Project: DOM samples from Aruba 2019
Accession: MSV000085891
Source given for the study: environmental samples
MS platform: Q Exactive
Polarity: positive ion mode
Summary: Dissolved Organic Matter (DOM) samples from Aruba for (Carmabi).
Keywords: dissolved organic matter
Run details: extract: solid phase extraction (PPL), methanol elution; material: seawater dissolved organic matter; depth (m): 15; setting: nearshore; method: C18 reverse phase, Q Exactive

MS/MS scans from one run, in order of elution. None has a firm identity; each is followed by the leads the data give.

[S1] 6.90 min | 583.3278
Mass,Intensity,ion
86.097,11,C5H12N+
91.055,5,C7H7+
103.055,2,C8H7+
105.070,3,C8H9+
119.073,6,C8H9N+•
131.049,15,C9H7O+
136.076,5,C8H10NO+
145.052,5,
146.060,4,C9H8NO+
148.075,3,C9H10NO+
148.112,2,C10H14N+
179.086,7,C14H11+
181.102,2,C14H13+
207.081,7,C15H11O+
207.149,2,C12H19N2O+
224.107,26,C15H14NO+
236.107,7,C16H14NO+
246.092,2,C17H12NO+
248.108,2,C17H14NO+
249.115,8,C15H13N4+
250.123,2,C17H16NO+
308.188,5,C20H24N2O+•
309.196,12,C20H25N2O+
383.175,3,
411.170,2,C26H23N2O3+
524.253,5,
555.333,19,C34H43N4O3+
583.328,100,precursor
What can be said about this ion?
C35H43N4O4+; most likely C35H42N4O4 as [M+H]+. No structure assigned. Class: Carboxylic acids and derivatives.

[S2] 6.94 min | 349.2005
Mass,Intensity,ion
81.071,18,C6H9+
93.070,14,C7H9+
95.050,14,C6H7O+
95.086,14,C7H11+
105.070,16,C8H9+
107.086,21,C8H11+
109.065,15,C7H9O+
119.085,17,C9H11+
121.101,15,C9H13+
131.086,15,C10H11+
133.101,14,C10H13+
135.081,16,C9H11O+
151.075,14,C9H11O2+
157.101,16,C12H13+
161.096,14,C11H13O+
173.096,14,C12H13O+
181.050,17,C9H9O4+
187.111,14,C13H15O+
243.137,14,
257.128,29,
285.123,20,
285.185,16,C19H25O2+
299.092,99,
313.180,23,C20H25O3+
317.149,15,
331.154,29,
331.191,35,C20H27O4+
349.199,100,precursor
What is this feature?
C20H29O5+; most likely C20H28O5 as [M+H]+. No structure assigned.

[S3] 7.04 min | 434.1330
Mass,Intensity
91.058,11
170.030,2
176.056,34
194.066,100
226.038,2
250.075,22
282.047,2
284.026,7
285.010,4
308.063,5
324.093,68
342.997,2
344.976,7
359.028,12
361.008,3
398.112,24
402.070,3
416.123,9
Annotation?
Ranked ion formulas (unconfirmed): C14H28NO12S+ (score 0.08, explains 75%). Losses from the precursor: 2 H2O to 398.112.

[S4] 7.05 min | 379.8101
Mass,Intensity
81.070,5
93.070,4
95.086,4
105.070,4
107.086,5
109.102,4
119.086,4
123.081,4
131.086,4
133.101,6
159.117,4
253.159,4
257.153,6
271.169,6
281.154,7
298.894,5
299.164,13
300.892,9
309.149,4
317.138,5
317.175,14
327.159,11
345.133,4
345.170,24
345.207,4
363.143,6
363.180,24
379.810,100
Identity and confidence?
Small ions: 159.117 C12H15+, 133.101 C10H13+, 131.086 C10H11+, 123.081 C8H11O+, 119.086 C9H11+, 109.102 C8H13+, 107.086 C8H11+, 105.070 C8H9+, 95.086 C7H11+, 93.070 C7H9+, 81.070 C6H9+.

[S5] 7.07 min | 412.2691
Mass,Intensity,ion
81.070,10,C6H9+
85.065,11,C5H9O+
93.070,12,C7H9+
95.086,11,C7H11+
107.086,14,C8H11+
111.081,13,C7H11O+
113.097,10,C7H13O+
123.080,11,C8H11O+
127.075,13,C7H11O2+
133.101,12,C10H13+
145.101,10,C11H13+
159.117,13,C12H15+
207.138,10,C13H19O2+
215.142,11,
279.063,14,
299.200,44,
310.105,18,
313.180,12,C20H25O3+
317.211,100,C20H29O3+
331.191,11,C20H27O4+
335.222,12,C20H31O4+
338.204,15,
349.164,12,
359.186,18,
377.153,14,
377.201,19,
394.126,44,
395.165,11,
What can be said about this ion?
C22H38NO6+; most likely C22H34O6 as [M+NH4]+. No structure assigned.

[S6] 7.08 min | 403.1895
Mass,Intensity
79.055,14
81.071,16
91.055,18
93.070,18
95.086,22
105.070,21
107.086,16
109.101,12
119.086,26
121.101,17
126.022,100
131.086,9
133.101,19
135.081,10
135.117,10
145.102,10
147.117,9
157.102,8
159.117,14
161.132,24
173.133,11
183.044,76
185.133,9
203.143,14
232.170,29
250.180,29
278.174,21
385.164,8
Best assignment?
Ranked ion formulas (unconfirmed): C18H31N2O6S+ (score 0.53, explains 91%). If C18H31N2O6S+: fragment formulas: 250.180 C15H24NO2+, 232.170 C15H22NO+, 203.143 C14H19O+, 185.133 C14H17+, 173.133 C13H17+, 161.132 C12H17+, 159.117 C12H15+, 157.102 C12H13+, 147.117 C11H15+, 145.102 C11H13+, 135.117 C10H15+, 135.081 C9H11O+, 133.101 C10H13+, 131.086 C10H11+, 126.022 C2H8NO3S+, 121.101 C9H13+, 119.086 C9H11+, 109.101 C8H13+, 107.086 C8H11+, 105.070 C8H9+, 95.086 C7H11+, 93.070 C7H9+, 91.055 C7H7+, 81.071 C6H9+, 79.055 C6H7+.

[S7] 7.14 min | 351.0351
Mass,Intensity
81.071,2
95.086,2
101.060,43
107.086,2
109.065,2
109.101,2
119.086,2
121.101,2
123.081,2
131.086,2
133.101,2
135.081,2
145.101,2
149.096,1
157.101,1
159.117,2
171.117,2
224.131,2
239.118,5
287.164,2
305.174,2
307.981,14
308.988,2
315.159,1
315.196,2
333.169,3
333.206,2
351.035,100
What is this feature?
Ranked ion formulas (unconfirmed): C16H15O5S2+ (score 0.72, explains 66%); C18H14Cl2FO2+ (score 0.26, explains 62%). The first would be C16H14O5S2 as [M+H]+. If C16H15O5S2+: fragment formulas: 171.117 C13H15+, 119.086 C9H11+, 107.086 C8H11+, 101.060 C5H9O2+, 81.071 C6H9+.

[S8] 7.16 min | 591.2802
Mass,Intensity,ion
83.013,9,C4H3O2+
83.050,7,C5H7O+
107.086,6,C8H11+
119.086,7,C9H11+
139.039,5,C7H7O3+
145.101,5,C11H13+
147.117,5,C11H15+
159.117,9,C12H15+
171.116,6,
173.096,9,C12H13O+
185.133,8,C14H17+
197.133,10,C15H17+
211.148,7,C16H19+
223.148,8,C17H19+
251.143,14,C18H19O+
253.160,6,C18H21O+
259.132,6,
275.128,5,C16H19O4+
279.136,6,
281.190,13,C20H25O+
309.186,7,C21H25O2+
327.196,17,C21H27O3+
341.211,11,C22H29O3+
365.211,7,C24H29O3+
383.220,7,
397.238,23,C25H33O4+
415.248,42,C25H35O5+
591.280,100,precursor
Identity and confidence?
C31H43O11+; most likely C31H42O11 as [M+H]+. No structure assigned.

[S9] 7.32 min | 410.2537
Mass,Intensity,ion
81.070,5,C6H9+
93.071,5,C7H9+
95.050,14,C6H7O+
95.086,4,C7H11+
109.065,36,C7H9O+
109.102,100,C8H13+
111.044,5,C6H7O2+
119.086,5,C9H11+
145.101,5,C11H13+
155.106,5,C9H15O2+
159.081,22,C11H11O+
161.096,8,C11H13O+
173.096,10,C12H13O+
175.111,4,C12H15O+
185.132,5,C14H17+
201.090,5,C13H13O2+
219.102,40,C13H15O3+
311.201,7,C21H27O2+
329.175,5,C20H25O4+
329.211,5,C21H29O3+
339.197,6,C22H27O3+
341.129,5,
347.185,5,C20H27O5+
357.169,5,
357.207,17,C22H29O4+
375.179,11,
375.220,7,
393.192,7,
Annotation?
C22H36NO6+; most likely C22H32O6 as [M+NH4]+. No structure assigned.

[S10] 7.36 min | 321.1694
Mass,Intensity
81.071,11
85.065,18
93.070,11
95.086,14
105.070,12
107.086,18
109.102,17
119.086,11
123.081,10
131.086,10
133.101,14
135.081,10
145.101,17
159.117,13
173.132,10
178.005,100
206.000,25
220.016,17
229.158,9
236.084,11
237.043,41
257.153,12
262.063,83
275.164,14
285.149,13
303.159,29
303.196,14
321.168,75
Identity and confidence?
Losses from the precursor: H2O to 303.159, 2 H2O to 285.149, CH2O2 to 275.164, C6H10O5 to 159.117. Small ions: 173.132 C13H17+, 145.101 C11H13+, 135.081 C9H11O+, 133.101 C10H13+, 131.086 C10H11+, 123.081 C8H11O+, 119.086 C9H11+, 109.102 C8H13+, 107.086 C8H11+, 105.070 C8H9+, 95.086 C7H11+, 93.070 C7H9+, 85.065 C5H9O+.

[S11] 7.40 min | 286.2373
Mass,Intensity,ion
84.081,3,C5H10N+
85.089,2,
87.045,2,C4H7O2+
95.086,2,C7H11+
97.065,2,C6H9O+
100.076,6,C5H10NO+
109.101,2,C8H13+
110.060,2,C6H8NO+
121.102,2,C9H13+
123.080,2,C8H11O+
126.092,3,C7H12NO+
130.087,3,C6H12NO2+
133.101,2,C10H13+
141.091,2,C8H13O2+
156.102,7,C8H14NO2+
158.081,8,C7H12NO3+
173.133,2,C13H17+
191.143,2,C13H19O+
215.142,1,
233.154,5,
240.196,11,C14H26NO2+
250.152,2,
251.128,2,
251.164,4,
268.163,2,
269.140,2,
271.214,12,
286.238,100,precursor
Best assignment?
Tentative composition C16H32NO3+.

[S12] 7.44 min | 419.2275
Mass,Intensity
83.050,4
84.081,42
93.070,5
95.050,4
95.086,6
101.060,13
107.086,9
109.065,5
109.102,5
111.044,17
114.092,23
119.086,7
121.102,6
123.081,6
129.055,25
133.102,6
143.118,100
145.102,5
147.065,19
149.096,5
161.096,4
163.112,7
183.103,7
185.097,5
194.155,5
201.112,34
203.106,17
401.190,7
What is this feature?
Small ions: 163.112 C11H15O+, 147.065 C6H11O4+, 145.102 C11H13+, 143.118 C7H15N2O+, 133.102 C10H13+, 129.055 C6H9O3+, 123.081 C8H11O+, 121.102 C9H13+, 119.086 C9H11+, 114.092 C6H12NO+, 111.044 C6H7O2+, 109.102 C8H13+, 107.086 C8H11+, 101.060 C5H9O2+, 95.086 C7H11+, 93.070 C7H9+, 84.081 C5H10N+.

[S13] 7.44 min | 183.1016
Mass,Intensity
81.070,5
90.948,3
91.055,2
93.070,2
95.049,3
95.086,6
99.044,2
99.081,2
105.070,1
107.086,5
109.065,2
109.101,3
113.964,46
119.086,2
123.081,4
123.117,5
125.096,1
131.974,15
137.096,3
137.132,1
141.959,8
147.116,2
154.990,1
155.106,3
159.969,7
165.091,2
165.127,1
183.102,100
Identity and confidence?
Tentative composition C10H15O3+. May be an in-source fragment.

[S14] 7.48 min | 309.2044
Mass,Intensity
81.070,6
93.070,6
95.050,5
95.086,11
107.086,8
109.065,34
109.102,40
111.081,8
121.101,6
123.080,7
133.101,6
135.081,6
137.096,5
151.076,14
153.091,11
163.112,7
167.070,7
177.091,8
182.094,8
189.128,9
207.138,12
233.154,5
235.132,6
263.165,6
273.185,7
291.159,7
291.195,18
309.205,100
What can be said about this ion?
Losses from the precursor: H2O to 291.195. Small ions: 163.112 C11H15O+, 137.096 C9H13O+, 135.081 C9H11O+, 133.101 C10H13+, 123.080 C8H11O+, 121.101 C9H13+, 111.081 C7H11O+, 109.102 C8H13+, 109.065 C7H9O+, 107.086 C8H11+, 95.086 C7H11+, 95.050 C6H7O+, 93.070 C7H9+, 81.070 C6H9+.

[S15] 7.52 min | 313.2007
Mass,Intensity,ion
79.055,20,C6H7+
81.070,38,C6H9+
85.065,20,C5H9O+
93.070,24,C7H9+
95.050,21,C6H7O+
95.086,34,C7H11+
105.071,25,C8H9+
107.086,34,C8H11+
109.065,22,C7H9O+
109.101,38,C8H13+
119.086,27,C9H11+
121.101,34,C9H13+
123.081,26,C8H11O+
133.101,26,C10H13+
145.101,22,C11H13+
147.081,24,C10H11O+
151.075,43,C9H11O2+
189.128,21,
193.086,58,
207.081,35,
207.137,32,
225.091,40,
231.138,26,C15H19O2+
235.075,67,
249.148,100,C15H21O3+
253.085,69,
295.097,25,
313.199,37,precursor
Identity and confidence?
Tentatively Arteether, CCOC1OC2OC3(C)CCC4C(C)CCC(C1C)C24OO3 (C17H28O5, [M+H]+). Class: Prenol lipids.
Candidates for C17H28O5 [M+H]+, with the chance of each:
- Arteether, CCOC1OC2OC3(C)CCC4C(C)CCC(C1C)C24OO3 (61%)
- Dihydrobotrydial, CC(=O)OC1CC(C)C2C(O)OCC3(C)CC(C)(C)C1C23O (7%)
- CCC=CC=CCCC1(OC)CCC(C(C)C(=O)OC)OO1 (4%)
- none of these (28%)

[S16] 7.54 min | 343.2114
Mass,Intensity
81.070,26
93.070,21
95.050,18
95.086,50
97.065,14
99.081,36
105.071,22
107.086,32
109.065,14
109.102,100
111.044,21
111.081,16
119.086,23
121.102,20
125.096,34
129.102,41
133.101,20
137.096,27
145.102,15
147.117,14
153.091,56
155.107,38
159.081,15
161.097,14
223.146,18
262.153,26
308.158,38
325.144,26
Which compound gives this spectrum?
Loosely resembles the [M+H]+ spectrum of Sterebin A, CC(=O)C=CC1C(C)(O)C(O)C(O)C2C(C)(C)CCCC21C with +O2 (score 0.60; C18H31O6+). Ranked ion formulas (unconfirmed): C18H31O6+ (score 0.58, explains 76%). If C18H31O6+: fragment formulas: 161.097 C11H13O+, 159.081 C11H11O+, 155.107 C9H15O2+, 153.091 C9H13O2+, 147.117 C11H15+, 145.102 C11H13+, 137.096 C9H13O+, 133.101 C10H13+, 125.096 C8H13O+, 121.102 C9H13+, 119.086 C9H11+, 111.081 C7H11O+, 111.044 C6H7O2+, 109.102 C8H13+, 109.065 C7H9O+, 107.086 C8H11+, 105.071 C8H9+, 99.081 C6H11O+, 97.065 C6H9O+, 95.086 C7H11+, 95.050 C6H7O+, 93.070 C7H9+, 81.070 C6H9+.

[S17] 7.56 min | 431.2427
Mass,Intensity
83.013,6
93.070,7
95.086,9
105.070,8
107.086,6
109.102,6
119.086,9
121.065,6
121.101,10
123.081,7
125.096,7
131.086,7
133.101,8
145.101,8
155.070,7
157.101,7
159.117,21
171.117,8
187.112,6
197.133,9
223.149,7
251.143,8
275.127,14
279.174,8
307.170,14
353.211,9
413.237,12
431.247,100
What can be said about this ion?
Small ions: 171.117 C13H15+, 159.117 C12H15+, 157.101 C12H13+, 155.070 C8H11O3+, 145.101 C11H13+, 133.101 C10H13+, 131.086 C10H11+, 125.096 C8H13O+, 123.081 C8H11O+, 121.101 C9H13+, 121.065 C8H9O+, 119.086 C9H11+, 109.102 C8H13+, 107.086 C8H11+, 105.070 C8H9+, 95.086 C7H11+, 93.070 C7H9+, 83.013 C4H3O2+.

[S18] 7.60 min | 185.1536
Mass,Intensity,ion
79.055,12,C6H7+
81.071,37,C6H9+
83.086,16,C6H11+
84.960,99,
85.065,27,C5H9O+
93.070,49,C7H9+
95.086,14,C7H11+
97.065,10,C6H9O+
97.102,11,C7H13+
102.971,17,
107.086,47,C8H11+
109.102,100,C8H13+
111.081,10,C7H11O+
114.092,7,
117.980,8,
120.981,15,
121.101,29,C9H13+
123.117,22,C9H15+
125.096,8,C8H13O+
134.012,7,
139.076,8,
143.086,9,
143.997,20,
149.133,54,C11H17+
157.102,9,
162.008,16,
167.143,10,C11H19O+
185.154,57,precursor
Which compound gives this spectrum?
C11H21O2+; most likely C11H20O2 as [M+H]+. No structure assigned.

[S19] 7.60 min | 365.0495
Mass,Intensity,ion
81.071,4,C6H9+
85.065,10,C5H9O+
93.071,4,
95.086,5,C7H11+
97.065,4,
105.070,4,C8H9+
107.086,4,C8H11+
109.065,4,
109.101,4,
119.086,4,
121.102,4,
123.081,4,C8H11O+
145.101,4,
212.071,6,C13H10NO2+
221.955,100,C9H5BrNO+
229.123,4,
247.131,4,
249.950,24,C10H5BrNO2+
260.006,5,
263.965,15,C11H7BrNO2+
280.034,9,C13H15BrNO+
280.992,35,C11H10BrN2O2+
288.001,4,
301.180,5,
306.012,55,C14H13BrNO2+
329.174,4,
347.185,9,
365.050,4,precursor
What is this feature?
C16H18BrN2O3+; most likely C16H17BrN2O3 as [M+H]+. No structure assigned. Class: Indoles and derivatives.
